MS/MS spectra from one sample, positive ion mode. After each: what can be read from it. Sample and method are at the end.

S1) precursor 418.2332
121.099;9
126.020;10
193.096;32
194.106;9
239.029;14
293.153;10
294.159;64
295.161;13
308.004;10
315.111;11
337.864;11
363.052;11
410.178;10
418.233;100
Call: Ion formula probably C23H28N7O+. A better scan would help confirm this. Retention 3.0 min.

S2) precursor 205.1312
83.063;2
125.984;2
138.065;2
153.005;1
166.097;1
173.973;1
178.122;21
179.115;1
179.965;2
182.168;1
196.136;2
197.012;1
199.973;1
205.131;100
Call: Ion formula probably C10H18N2NaO+. A better scan would help confirm this. Retention 3.0 min.

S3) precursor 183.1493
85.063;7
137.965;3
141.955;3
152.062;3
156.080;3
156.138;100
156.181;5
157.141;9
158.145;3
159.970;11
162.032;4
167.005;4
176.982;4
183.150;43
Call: Losses from the precursor: HCN to 156.138. C10H19N2O+; most likely C10H18N2O as [M+H]+. No structure assigned. A better scan would help confirm this. (p = 0.90). Retention 3.0 min.

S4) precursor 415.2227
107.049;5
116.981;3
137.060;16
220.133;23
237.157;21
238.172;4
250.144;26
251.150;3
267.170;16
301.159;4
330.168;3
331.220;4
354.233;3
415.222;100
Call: Ion formula probably C23H31N2O5+. A better scan would help confirm this. (p = 0.77). Retention 3.1 min.

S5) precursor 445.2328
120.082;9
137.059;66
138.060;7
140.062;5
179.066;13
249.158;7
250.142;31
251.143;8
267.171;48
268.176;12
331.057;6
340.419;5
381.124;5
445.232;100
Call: Tentatively JBIR-94, COc1cc(CCC(=O)NCCCCNC(=O)CCc2ccc(O)c(OC)c2)ccc1O (C24H32N2O6, [M+H]+). Class: Phenols. (p = 0.56). Retention 3.1 min.
Possible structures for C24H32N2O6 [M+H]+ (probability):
- 0.56 JBIR-94, COc1cc(CCC(=O)NCCCCNC(=O)CCc2ccc(O)c(OC)c2)ccc1O
- 0.03 COc1ccc(CCC(=O)NCCCCNC(=O)CCc2ccc(OC)c(O)c2)cc1O (in silico)
- 0.41 something else

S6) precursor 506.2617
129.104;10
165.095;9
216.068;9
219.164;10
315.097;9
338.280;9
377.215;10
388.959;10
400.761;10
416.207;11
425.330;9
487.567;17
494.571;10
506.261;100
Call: Ion formula C27H37N3NaO5+; adduct and structure open. This ion alone may not settle the call. Retention 3.1 min.

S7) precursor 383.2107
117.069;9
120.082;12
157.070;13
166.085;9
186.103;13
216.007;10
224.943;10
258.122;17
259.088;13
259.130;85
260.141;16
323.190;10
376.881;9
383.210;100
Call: Losses from the precursor: C2H4O2 to 323.190. Fragments with one fitting formula: 120.082 C8H10N+. Retention 3.2 min.

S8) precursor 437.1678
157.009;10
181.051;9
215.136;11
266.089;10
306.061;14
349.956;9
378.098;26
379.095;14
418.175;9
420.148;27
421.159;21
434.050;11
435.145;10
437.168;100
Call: Ion formula probably C24H25N2O6+. A better scan would help confirm this. Retention 3.2 min.

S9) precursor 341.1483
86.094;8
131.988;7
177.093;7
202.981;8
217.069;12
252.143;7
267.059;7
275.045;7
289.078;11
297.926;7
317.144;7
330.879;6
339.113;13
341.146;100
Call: Ion formula probably C17H22N2NaO4+. A better scan would help confirm this. Retention 3.2 min.

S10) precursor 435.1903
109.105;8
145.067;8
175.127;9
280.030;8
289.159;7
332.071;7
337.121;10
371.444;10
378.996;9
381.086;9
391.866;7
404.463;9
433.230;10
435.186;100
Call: Ion formula C23H28N2NaO5+; adduct and structure open. This ion alone may not settle the call. Retention 3.3 min.

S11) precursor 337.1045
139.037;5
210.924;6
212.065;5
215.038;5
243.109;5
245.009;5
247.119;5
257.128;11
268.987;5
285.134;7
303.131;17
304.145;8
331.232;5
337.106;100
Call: Ion formula probably C18H18NaO5+. This ion alone may not settle the call. Retention 3.3 min.

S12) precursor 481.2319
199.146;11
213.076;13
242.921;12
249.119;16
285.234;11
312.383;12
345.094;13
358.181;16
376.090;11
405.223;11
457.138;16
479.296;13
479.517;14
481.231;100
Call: Ion formula probably C25H34N2NaO6+. This ion alone may not settle the call. Retention 3.3 min.

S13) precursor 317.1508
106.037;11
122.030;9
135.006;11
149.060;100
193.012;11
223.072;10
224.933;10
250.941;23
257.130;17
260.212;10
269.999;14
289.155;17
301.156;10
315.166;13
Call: Losses from the precursor: CO to 289.155, C2H4O2 to 257.130. C17H21N2O4+; most likely C17H20N2O4 as [M+H]+. No structure assigned. A better scan would help confirm this. (p = 0.76). Retention 3.4 min.

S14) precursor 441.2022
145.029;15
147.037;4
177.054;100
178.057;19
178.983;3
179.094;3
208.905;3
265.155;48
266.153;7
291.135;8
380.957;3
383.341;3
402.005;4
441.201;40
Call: [M+H]+ of C24H28N2O6, probably Diferuloyl putrescine, COc1cc(C=CC(=O)NCCCCNC(=O)C=Cc2ccc(O)c(OC)c2)ccc1O. Class: Cinnamic acids and derivatives. (p = 0.90). Retention 3.5 min.
Possible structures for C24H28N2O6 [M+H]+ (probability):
- 0.90 Diferuloyl putrescine, COc1cc(C=CC(=O)NCCCCNC(=O)C=Cc2ccc(O)c(OC)c2)ccc1O
- 0.10 something else

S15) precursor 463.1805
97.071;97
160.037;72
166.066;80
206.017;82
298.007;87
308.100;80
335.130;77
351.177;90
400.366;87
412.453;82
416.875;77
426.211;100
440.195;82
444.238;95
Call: Ion formula probably C24H28N2NaO6+. A better scan would help confirm this. Retention 3.5 min.

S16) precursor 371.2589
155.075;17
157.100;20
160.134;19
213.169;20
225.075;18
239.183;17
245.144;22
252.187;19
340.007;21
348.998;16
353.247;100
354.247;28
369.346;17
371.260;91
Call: Losses from the precursor: H2O to 353.247. Ion formula probably C24H35O3+. Much of the strong signal is not assigned to this ion. Retention 3.6 min.

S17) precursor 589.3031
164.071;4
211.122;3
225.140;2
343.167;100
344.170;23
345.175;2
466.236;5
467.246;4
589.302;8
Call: Tentatively C=CC1=C(C)C(CC2=NC(=Cc3[nH]c(CC4NC(=O)C(C)=C4CC)c(C)c3CCC(=O)O)C(CCC(=O)O)=C2C)NC1=O (C33H40N4O6, [M+H]+). Class: Tetrapyrroles and derivatives. (p = 0.59). Retention 3.7 min.
Possible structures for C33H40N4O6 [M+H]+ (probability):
- 0.59 C=CC1=C(C)C(CC2=NC(=Cc3[nH]c(CC4NC(=O)C(C)=C4CC)c(C)c3CCC(=O)O)C(CCC(=O)O)=C2C)NC1=O
- 0.41 something else

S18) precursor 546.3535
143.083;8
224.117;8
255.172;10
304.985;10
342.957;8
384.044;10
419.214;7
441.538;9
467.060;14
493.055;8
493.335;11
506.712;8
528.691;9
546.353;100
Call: Ion formula C30H48N3O6+; adduct and structure open. A better scan would help confirm this. Retention 3.7 min.

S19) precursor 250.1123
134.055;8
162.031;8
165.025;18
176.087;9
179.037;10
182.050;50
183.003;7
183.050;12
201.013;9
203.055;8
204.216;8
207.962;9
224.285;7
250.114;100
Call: Losses from the precursor: C5H8 to 182.050. Ion formula probably C11H16N5S+. A better scan would help confirm this. Retention 3.9 min.

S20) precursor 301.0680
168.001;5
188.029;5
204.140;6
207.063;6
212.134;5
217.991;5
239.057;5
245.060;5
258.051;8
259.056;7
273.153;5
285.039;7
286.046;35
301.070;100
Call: Ion formula probably C14H14NaO6+. Retention 3.9 min.

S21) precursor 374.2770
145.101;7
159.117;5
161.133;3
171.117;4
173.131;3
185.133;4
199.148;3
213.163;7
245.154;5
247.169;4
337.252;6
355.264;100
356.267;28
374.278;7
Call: Fragments with one fitting formula: 159.117 C12H15+, 145.101 C11H13+. Retention 3.9 min.

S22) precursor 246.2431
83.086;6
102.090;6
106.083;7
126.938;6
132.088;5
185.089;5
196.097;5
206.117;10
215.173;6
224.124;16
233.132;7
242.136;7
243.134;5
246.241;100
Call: Ion formula probably C14H32NO2+. Retention 3.9 min.

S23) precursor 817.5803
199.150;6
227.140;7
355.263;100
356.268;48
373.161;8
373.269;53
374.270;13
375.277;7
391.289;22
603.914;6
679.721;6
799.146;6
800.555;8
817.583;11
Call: Ion formula probably C48H81O10+. (p = 0.80). Retention 4.0 min.

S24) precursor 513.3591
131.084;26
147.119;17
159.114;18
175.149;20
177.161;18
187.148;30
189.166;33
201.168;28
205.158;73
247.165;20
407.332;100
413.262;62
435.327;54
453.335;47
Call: Ion formula probably C32H49O5+. (p = 0.90). Retention 4.0 min.

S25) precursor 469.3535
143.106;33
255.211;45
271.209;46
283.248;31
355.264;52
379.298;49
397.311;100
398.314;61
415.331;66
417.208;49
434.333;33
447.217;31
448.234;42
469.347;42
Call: Ion formula probably C27H49O6+. Much of the strong signal is not assigned to this ion. Retention 4.0 min.

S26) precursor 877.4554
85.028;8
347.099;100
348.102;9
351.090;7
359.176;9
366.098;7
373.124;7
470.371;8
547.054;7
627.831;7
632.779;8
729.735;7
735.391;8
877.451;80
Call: Ion formula probably C44H70NaO16+. (p = 0.78). Retention 4.0 min.

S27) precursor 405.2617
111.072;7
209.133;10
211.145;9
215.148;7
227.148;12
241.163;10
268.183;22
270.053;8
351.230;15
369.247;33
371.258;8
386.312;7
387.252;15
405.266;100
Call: Losses from the precursor: H2O to 387.252, 3 H2O to 351.230. Ion formula C24H37O5+; adduct and structure open. A better scan would help confirm this. Retention 4.1 min.

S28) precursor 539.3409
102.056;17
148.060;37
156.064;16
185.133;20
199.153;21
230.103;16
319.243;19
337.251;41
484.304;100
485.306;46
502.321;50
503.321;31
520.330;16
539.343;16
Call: Losses from the precursor: 2 H2O to 503.321. Fragments with one fitting formula: 102.056 C4H8NO2+. Retention 4.1 min.

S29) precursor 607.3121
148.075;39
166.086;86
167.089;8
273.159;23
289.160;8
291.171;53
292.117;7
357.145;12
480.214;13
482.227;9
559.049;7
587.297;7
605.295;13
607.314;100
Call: C33H43N4O7+; most likely C33H42N4O7 as [M+H]+. No structure assigned. Class: Tetrapyrroles and derivatives. (p = 0.72). Retention 4.1 min.

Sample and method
Sample origin: Homo sapiens
Mass spectrometer: impact
Sample: material: feces; method: C18 reverse phase, ESI positive, Maxis Impact HD; time: day 12; extract: ethanol-water (9:1); clinical group: healthy
Study: Malawi Legume Study
